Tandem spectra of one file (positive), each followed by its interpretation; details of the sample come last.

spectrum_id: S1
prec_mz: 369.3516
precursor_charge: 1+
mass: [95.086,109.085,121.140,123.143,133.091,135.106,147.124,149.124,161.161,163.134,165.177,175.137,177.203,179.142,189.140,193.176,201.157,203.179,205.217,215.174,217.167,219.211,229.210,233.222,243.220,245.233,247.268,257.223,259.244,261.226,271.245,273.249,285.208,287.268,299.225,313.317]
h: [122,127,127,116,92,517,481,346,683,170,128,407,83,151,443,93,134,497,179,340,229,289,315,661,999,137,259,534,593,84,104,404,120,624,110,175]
Ion formula C27H45+; adduct and structure open. This scan alone may not settle the call. Much of the strong signal is not assigned to this ion. RT 1681 s.

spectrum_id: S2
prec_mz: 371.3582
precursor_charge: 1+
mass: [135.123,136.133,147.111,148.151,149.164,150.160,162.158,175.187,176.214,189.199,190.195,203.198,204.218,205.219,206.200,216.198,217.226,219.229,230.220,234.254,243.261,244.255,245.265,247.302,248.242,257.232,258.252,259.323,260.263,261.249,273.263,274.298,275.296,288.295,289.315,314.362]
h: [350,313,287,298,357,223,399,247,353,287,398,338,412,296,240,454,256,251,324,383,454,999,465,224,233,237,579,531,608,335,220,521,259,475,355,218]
Tentative composition C27H45+. The selected precursor is its M+2 isotope peak. RT 1701 s.

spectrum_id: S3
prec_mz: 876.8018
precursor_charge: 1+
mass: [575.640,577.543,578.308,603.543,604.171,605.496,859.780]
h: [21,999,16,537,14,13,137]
Tentative composition C55H106NO6+. Estimated probability 0.82. RT 1682 s.

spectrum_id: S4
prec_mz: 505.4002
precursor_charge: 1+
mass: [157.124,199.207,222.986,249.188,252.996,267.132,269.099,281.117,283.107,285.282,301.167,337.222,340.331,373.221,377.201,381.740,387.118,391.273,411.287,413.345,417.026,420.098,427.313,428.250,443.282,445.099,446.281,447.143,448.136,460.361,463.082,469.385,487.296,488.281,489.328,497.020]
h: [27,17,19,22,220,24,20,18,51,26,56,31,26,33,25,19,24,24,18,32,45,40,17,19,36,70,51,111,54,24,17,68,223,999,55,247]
Tentative composition C30H53N2O4+. This scan alone may not settle the call. Much of the strong signal is not assigned to this ion. RT 1631 s.

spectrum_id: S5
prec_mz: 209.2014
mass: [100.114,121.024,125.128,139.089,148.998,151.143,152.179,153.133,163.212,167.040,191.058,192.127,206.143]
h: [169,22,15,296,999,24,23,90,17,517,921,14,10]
Ion formula C13H25N2+; adduct and structure open. This scan alone may not settle the call. Much of the strong signal is not assigned to this ion. RT 1645 s.

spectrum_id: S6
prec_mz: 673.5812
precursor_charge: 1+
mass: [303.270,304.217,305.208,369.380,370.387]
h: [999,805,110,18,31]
Probably CE 18:2, C45H76O2, as [M+Na]+. The selected precursor is its M+2 isotope peak. Estimated probability 0.85. RT 1704 s.

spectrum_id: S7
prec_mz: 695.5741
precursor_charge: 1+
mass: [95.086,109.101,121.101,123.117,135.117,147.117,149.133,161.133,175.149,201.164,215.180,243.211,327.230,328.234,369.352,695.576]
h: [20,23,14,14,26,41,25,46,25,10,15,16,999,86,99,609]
Probably CE 20:4, C47H76O2, as [M+Na]+. Estimated probability 0.80. RT 1682 s.
Fragment ions: m/z 147.117 C11H15+; m/z 161.133 C12H17+; m/z 327.230 C20H32NaO2+; m/z 369.352 C27H45+; m/z 695.576 C47H76NaO2+ (precursor)

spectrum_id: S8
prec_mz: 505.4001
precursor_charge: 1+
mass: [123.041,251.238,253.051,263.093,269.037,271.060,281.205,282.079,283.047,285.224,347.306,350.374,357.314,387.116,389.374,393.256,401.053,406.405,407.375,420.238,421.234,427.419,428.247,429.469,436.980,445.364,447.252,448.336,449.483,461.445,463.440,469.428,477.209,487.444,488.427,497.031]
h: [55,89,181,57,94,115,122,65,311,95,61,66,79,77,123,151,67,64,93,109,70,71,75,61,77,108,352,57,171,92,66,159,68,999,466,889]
Tentative composition C30H53N2O4+. This scan alone may not settle the call. RT 1662 s.

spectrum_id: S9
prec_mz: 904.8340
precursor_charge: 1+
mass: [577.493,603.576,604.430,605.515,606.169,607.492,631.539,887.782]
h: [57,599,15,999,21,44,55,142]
Likely formula C57H106O6 ([M+NH4]+, ion C57H110NO6+). Estimated probability 0.82. RT 1714 s.
Fragment ions: m/z 605.515 C38H69O5+

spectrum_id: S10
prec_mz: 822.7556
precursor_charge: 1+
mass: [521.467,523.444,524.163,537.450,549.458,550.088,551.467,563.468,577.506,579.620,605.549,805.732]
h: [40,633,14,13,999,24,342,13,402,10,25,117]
Tentative composition C51H100NO6+. Much of the strong signal is not assigned to this ion. RT 1657 s.

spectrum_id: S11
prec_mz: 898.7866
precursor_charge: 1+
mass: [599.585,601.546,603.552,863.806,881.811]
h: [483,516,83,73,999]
Tentative composition C57H104NO6+. Estimated probability 0.84. RT 1634 s.
Fragment ions: m/z 601.546 C39H71NO3+•

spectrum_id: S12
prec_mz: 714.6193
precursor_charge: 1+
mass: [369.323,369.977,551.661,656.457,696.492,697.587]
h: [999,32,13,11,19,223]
Tentative composition C49H80NO2+. This scan alone may not settle the call. Much of the strong signal is not assigned to this ion. RT 1668 s.

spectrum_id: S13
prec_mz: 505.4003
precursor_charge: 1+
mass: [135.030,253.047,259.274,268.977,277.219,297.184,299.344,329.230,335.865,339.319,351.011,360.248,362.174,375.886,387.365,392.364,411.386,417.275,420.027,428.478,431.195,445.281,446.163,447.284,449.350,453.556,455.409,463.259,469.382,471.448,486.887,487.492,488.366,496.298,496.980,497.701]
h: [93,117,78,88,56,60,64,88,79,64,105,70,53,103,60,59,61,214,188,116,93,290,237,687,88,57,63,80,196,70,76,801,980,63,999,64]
Tentative composition C30H53N2O4+. This scan alone may not settle the call. RT 1704 s.

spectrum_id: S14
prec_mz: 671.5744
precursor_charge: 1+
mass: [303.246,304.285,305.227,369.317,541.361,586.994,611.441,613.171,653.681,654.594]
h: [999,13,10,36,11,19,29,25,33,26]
Ion formula C45H76NaO2+; adduct and structure open. This scan alone may not settle the call. RT 1711 s.

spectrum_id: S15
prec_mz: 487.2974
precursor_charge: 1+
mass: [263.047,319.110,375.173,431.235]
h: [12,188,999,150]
Tentatively CC(C)(C)c1cc2c(c(C(C)(C)C)c1)OP(=O)(O)Oc1c(cc(C(C)(C)C)cc1C(C)(C)C)C2 (C29H43O4P, [M+H]+). Estimated probability 0.54. RT 1630 s.
Fragment ions: m/z 319.110 C17H20O4P+; m/z 375.173 C21H28O4P+; m/z 431.235 C25H36O4P+ (loss of C4H8)
Candidates for C29H43O4P [M+H]+, with the chance of each: CC(C)(C)c1cc2c(c(C(C)(C)C)c1)OP(=O)(O)Oc1c(cc(C(C)(C)C)cc1C(C)(C)C)C2: 0.54; CC(C)(C)c1ccc2c(C(C)(C)C)c1Cc1c(C(C)(C)C)ccc(c1C(C)(C)C)OP(=O)(O)O2: 0.04; COP1(=O)Oc2c(cc(C(C)(C)C)cc2C(C)(C)C)-c2cc(C(C)(C)C)cc(C(C)(C)C)c2O1: 0.04; CC(C)(C)c1cc2c(c(C(C)(C)C)c1)Cc1c(cc(C(C)(C)C)cc1C(C)(C)C)OP(=O)(O)O2: 0.04; not listed: 0.34

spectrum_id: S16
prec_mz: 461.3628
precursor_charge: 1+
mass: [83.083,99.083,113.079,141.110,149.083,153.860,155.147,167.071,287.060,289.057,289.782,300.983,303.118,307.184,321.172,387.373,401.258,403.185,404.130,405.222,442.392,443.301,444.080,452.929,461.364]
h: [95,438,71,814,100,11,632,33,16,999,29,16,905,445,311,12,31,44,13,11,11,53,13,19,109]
Ion formula C29H49O4+; adduct and structure open. This scan alone may not settle the call. Much of the strong signal is not assigned to this ion. RT 1636 s.

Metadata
MS platform: LTQ Velos ETD
Sample metadata: method: lipidomics LC-MS/MS positive mode; run type: pooled QC
Dataset: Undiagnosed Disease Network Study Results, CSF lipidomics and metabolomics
